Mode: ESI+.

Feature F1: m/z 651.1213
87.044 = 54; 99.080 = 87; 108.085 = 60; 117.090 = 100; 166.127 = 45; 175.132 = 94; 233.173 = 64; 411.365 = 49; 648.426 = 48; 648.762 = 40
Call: Low-mass fragments fit 99.080 C6H11O+, 87.044 C4H7O2+. Retention time: 541 s.

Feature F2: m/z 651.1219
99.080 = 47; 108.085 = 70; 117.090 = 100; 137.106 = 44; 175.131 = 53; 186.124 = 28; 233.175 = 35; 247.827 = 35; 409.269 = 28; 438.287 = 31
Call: Unassigned. Retention time: 542 s.

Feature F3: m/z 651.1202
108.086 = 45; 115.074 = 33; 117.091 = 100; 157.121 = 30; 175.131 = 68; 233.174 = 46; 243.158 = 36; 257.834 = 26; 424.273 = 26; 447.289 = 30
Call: Low-mass fragments fit 117.091 C6H13O2+. Retention time: 542 s.

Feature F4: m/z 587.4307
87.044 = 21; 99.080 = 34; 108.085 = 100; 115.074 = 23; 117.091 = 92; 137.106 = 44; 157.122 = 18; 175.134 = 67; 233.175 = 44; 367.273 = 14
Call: Low-mass fragments fit 157.122 C9H17O2+, 137.106 C8H13N2+, 117.091 C6H13O2+, 99.080 C6H11O+, 87.044 C4H7O2+. Retention time: 542 s.

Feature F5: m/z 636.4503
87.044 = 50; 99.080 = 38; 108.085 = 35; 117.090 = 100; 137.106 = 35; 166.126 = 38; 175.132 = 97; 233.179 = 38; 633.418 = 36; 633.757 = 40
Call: Low-mass fragments fit 87.044 C4H7O2+. Retention time: 543 s.

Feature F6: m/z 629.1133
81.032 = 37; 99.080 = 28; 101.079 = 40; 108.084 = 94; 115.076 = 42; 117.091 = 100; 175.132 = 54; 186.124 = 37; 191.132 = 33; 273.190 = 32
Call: Low-mass fragments fit 117.091 C6H13O2+, 99.080 C6H11O+. Retention time: 543 s.

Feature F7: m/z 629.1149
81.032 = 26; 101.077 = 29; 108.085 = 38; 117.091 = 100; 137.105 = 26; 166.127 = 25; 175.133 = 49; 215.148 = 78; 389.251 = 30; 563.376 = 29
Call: Low-mass fragments fit 117.091 C6H13O2+. Retention time: 544 s.

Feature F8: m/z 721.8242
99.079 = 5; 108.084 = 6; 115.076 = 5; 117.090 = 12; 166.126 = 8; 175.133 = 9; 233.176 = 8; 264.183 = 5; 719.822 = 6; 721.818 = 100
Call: No confident match or formula. Retention time: 544 s.

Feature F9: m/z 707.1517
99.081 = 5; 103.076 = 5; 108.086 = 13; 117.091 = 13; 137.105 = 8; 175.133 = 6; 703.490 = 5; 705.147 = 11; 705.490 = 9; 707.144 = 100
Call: Low-mass fragments fit 117.091 C6H13O2+. Retention time: 544 s.

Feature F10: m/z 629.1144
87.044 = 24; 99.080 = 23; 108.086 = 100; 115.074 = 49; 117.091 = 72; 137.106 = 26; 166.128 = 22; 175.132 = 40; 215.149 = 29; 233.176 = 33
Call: Low-mass fragments fit 137.106 C8H13N2+, 117.091 C6H13O2+, 99.080 C6H11O+, 87.044 C4H7O2+. Retention time: 545 s.

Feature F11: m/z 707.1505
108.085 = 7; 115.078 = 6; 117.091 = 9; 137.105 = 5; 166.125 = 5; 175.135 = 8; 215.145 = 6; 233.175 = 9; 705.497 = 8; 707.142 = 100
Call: Low-mass fragments fit 117.091 C6H13O2+. Retention time: 545 s.

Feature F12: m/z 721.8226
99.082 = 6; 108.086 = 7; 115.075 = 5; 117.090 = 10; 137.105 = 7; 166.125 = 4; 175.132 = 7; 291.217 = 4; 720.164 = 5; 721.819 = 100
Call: Unknown. Retention time: 545 s.

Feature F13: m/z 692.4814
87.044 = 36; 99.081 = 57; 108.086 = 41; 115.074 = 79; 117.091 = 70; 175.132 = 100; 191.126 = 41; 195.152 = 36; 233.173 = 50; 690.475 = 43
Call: Low-mass fragments fit 117.091 C6H13O2+, 87.044 C4H7O2+. Retention time: 546 s.

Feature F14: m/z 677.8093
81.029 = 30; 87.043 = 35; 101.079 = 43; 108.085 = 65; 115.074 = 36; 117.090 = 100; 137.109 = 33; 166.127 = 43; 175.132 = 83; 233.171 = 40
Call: Low-mass fragments fit 87.043 C4H7O2+. Retention time: 547 s.

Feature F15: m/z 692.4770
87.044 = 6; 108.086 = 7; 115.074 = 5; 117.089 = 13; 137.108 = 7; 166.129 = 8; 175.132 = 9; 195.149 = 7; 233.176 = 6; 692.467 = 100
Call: Low-mass fragments fit 137.108 C8H13N2+, 87.044 C4H7O2+. Retention time: 547 s.

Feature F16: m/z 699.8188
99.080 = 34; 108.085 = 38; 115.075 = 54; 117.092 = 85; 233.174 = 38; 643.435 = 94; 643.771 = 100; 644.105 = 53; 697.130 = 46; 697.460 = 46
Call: Low-mass fragments fit 115.075 C6H11O2+, 99.080 C6H11O+. Retention time: 548 s.

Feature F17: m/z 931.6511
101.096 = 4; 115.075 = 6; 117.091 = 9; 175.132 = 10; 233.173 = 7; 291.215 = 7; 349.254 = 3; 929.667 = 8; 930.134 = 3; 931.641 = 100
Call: Low-mass fragments fit 117.091 C6H13O2+, 115.075 C6H11O2+, 101.096 C6H13O+. Retention time: 548 s.

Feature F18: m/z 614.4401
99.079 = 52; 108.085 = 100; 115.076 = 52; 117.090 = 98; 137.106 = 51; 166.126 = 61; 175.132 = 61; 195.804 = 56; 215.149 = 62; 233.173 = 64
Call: Low-mass fragments fit 115.076 C6H11O2+. Retention time: 548 s.

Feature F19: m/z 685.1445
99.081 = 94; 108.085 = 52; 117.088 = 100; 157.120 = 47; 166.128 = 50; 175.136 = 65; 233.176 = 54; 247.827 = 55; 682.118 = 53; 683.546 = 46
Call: No annotation. Retention time: 548 s.

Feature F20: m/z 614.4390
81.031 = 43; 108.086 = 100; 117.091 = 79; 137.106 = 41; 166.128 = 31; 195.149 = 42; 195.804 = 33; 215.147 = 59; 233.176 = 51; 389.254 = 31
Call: Low-mass fragments fit 117.091 C6H13O2+. Retention time: 549 s.

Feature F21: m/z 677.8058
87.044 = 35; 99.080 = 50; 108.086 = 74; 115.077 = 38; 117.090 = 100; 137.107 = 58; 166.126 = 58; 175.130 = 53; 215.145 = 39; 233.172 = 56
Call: Low-mass fragments fit 137.107 C8H13N2+, 87.044 C4H7O2+. Retention time: 549 s.

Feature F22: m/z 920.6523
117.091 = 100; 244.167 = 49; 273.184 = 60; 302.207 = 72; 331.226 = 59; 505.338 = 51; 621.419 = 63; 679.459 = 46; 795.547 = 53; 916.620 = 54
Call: Low-mass fragments fit 117.091 C6H13O2+. Retention time: 549 s.

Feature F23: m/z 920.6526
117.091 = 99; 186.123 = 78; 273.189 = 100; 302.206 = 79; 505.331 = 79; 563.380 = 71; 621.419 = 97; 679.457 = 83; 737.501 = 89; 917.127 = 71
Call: Low-mass fragments fit 117.091 C6H13O2+. Retention time: 550 s.

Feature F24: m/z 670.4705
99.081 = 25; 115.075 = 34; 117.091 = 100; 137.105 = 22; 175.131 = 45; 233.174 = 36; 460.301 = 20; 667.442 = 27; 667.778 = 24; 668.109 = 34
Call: Low-mass fragments fit 117.091 C6H13O2+. Retention time: 550 s.

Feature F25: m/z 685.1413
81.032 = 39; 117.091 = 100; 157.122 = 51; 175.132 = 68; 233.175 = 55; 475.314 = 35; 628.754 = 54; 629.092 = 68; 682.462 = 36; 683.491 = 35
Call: Low-mass fragments fit 157.122 C9H17O2+, 117.091 C6H13O2+. Retention time: 551 s.

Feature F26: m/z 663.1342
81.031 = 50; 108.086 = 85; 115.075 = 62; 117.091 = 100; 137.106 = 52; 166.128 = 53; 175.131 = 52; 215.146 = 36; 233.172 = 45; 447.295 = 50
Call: Low-mass fragments fit 117.091 C6H13O2+. Retention time: 551 s.

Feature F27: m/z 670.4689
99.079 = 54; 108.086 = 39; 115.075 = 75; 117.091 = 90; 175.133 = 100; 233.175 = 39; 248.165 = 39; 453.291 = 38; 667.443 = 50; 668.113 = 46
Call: Low-mass fragments fit 117.091 C6H13O2+, 115.075 C6H11O2+. Retention time: 552 s.

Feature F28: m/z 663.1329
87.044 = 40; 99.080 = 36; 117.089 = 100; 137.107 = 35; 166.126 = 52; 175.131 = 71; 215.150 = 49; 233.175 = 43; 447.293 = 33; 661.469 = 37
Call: Low-mass fragments fit 137.107 C8H13N2+, 99.080 C6H11O+, 87.044 C4H7O2+. Retention time: 552 s.

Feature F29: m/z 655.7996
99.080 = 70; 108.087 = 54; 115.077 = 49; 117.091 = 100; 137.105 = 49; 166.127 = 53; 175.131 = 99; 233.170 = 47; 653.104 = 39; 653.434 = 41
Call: Low-mass fragments fit 117.091 C6H13O2+. Retention time: 553 s.

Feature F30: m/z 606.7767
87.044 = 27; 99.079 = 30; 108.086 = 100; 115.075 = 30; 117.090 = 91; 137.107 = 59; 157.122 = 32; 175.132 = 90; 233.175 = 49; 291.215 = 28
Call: Low-mass fragments fit 157.122 C9H17O2+, 137.107 C8H13N2+, 115.075 C6H11O2+, 87.044 C4H7O2+. Retention time: 554 s.
